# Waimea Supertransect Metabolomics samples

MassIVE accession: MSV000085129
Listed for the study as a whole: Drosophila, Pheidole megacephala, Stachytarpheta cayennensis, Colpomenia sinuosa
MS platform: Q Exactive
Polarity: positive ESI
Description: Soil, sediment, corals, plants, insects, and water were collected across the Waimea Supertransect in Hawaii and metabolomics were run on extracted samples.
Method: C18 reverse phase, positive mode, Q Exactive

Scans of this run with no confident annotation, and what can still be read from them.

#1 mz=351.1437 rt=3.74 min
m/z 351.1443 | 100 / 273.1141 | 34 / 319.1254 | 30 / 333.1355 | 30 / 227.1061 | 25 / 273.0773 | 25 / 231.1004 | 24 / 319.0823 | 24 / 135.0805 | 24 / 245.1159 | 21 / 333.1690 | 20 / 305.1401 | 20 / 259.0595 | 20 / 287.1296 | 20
Likely formula C18H22O7 ([M+H]+, ion C18H23O7+). Confidence 0.82.
Peaks:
- 351.1443 = C18H23O7+ precursor
- 333.1355 = C18H21O6+
- 305.1401 = C17H21O5+
- 287.1296 = C17H19O4+
- 273.1141 = C16H17O4+
- 273.0773 = C15H13O5+
- 227.1061 = C15H15O2+
- 135.0805 = C9H11O+

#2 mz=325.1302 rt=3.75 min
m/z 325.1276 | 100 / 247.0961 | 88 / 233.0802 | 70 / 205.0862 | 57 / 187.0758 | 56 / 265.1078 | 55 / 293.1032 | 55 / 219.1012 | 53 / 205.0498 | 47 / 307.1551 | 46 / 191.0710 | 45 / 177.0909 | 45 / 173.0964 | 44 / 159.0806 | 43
Best ion formula, uncertain: C16H21O7+. This scan alone may not settle the call. Confidence 0.73.
Peaks:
- 325.1276 = C16H21O7+ precursor
- 293.1032 = C15H17O6+
- 265.1078 = C14H17O5+
- 247.0961 = C14H15O4+
- 233.0802 = C13H13O4+
- 219.1012 = C13H15O3+
- 205.0862 = C12H13O3+
- 205.0498 = C11H9O4+
- 191.0710 = C11H11O3+
- 187.0758 = C12H11O2+
- 177.0909 = C11H13O2+
- 173.0964 = C12H13O+
- 159.0806 = C11H11O+

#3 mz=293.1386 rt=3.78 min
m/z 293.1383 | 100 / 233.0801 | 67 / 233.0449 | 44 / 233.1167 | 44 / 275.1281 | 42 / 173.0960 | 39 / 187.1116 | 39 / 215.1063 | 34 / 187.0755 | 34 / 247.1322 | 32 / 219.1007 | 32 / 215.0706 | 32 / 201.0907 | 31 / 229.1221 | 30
Composition C16H21O5+; not identified further. Confidence 0.99.
Peaks:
- 293.1383 = C16H21O5+ precursor
- 275.1281 = C16H19O4+
- 247.1322 = C15H19O3+
- 233.1167 = C14H17O3+
- 229.1221 = C15H17O2+
- 215.1063 = C14H15O2+
- 215.0706 = C13H11O3+
- 201.0907 = C13H13O2+
- 187.1116 = C13H15O+
- 187.0755 = C12H11O2+
- 173.0960 = C12H13O+

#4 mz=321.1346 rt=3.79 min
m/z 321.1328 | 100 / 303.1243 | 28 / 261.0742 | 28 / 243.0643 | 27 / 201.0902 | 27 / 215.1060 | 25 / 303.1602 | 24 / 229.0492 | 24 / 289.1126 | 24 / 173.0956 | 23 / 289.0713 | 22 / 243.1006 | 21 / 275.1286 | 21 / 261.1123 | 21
Composition C17H21O6+; not identified further. This scan alone may not settle the call.

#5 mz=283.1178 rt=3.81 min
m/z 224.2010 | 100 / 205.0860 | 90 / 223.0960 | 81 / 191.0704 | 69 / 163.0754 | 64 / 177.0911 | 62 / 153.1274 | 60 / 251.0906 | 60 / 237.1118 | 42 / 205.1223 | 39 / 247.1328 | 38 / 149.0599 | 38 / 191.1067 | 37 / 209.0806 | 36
Likely formula C14H18O6 ([M+H]+, ion C14H19O6+). Confidence 0.85.
Peaks:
- 237.1118 = C13H17O4+
- 223.0960 = C12H15O4+
- 209.0806 = C11H13O4+
- 205.1223 = C13H17O2+
- 205.0860 = C12H13O3+
- 191.1067 = C12H15O2+
- 191.0704 = C11H11O3+
- 177.0911 = C11H13O2+
- 163.0754 = C10H11O2+
- 153.1274 = C10H17O+
- 149.0599 = C9H9O2+

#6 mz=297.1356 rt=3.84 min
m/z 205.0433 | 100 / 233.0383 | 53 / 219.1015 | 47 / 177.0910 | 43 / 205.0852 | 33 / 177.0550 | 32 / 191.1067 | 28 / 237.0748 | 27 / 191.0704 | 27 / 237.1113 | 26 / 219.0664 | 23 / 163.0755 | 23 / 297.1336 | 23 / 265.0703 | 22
Likely formula C15H20O6 ([M+H]+, ion C15H21O6+). Confidence 0.78.
Peaks:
- 297.1336 = C15H21O6+ precursor
- 219.1015 = C13H15O3+
- 219.0664 = C12H11O4+
- 191.1067 = C12H15O2+
- 191.0704 = C11H11O3+
- 177.0910 = C11H13O2+
- 177.0550 = C10H9O3+
- 163.0755 = C10H11O2+

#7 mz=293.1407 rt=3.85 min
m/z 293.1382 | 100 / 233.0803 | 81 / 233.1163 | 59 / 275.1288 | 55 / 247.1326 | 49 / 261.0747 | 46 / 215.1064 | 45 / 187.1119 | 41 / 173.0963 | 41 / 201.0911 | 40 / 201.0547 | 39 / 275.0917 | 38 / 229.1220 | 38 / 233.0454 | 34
No formula scored well. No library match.

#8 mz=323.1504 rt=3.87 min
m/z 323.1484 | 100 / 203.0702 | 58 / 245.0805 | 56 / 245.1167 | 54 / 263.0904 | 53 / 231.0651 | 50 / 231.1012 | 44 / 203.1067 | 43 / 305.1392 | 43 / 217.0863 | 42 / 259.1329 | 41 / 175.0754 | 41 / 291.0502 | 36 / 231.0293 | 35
Reads as metal adduct ion. Confidence 0.58.
